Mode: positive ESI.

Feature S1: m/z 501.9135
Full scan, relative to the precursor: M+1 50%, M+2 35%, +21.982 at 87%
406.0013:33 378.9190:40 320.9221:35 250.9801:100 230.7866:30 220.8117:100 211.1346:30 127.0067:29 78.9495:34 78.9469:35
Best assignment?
Reads as inorganic or metal-containing ion. Confidence 0.65. RT 20.1 min. CE 35.

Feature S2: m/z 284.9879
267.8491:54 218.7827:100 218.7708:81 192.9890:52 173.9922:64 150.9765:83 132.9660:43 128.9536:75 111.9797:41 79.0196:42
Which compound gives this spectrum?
Reads as inorganic or metal-containing ion. Confidence 0.80. RT 20.1 min. CE 35.

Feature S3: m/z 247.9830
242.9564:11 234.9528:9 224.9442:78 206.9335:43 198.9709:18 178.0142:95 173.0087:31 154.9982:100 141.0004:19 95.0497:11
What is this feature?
No annotation. RT 20.1 min. CE 35.

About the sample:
Mass spectrometer: Q Exactive
Sample metadata: run type: blank; method: HILIC positive mode DDA
Study: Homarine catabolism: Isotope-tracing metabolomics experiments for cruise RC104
